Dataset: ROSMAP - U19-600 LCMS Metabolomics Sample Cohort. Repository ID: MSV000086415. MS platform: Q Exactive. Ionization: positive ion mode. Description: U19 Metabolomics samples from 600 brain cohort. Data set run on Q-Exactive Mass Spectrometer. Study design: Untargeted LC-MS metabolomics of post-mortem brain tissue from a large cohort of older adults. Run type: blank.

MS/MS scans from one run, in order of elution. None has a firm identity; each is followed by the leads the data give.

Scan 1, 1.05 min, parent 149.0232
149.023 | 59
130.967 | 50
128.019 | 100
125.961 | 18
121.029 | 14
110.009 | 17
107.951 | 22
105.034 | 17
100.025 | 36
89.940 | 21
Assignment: Mass differences fit CO to 121.029, CO2 to 105.034. No confident formula. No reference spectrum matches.

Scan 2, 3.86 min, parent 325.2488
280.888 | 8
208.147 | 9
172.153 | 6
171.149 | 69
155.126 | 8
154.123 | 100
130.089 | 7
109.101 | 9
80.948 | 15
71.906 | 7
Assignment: Fragments with one fitting formula: 109.101 C8H13+. Formula candidates: C18H33N2O3+ 0.47. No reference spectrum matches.

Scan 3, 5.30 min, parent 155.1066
131.974 | 11
113.964 | 45
109.102 | 35 C8H13+ loss of CH2O2
90.948 | 9
83.086 | 9 C6H11+ loss of C3H4O2
81.071 | 15 C6H9+ loss of C3H6O2
72.938 | 21
67.055 | 100 C5H7+ loss of C4H8O2
59.050 | 8 C3H7O+ loss of C6H8O
55.055 | 9 C4H7+
Assignment: C9H15O2+; most likely C9H14O2 as [M+H]+. No structure assigned.
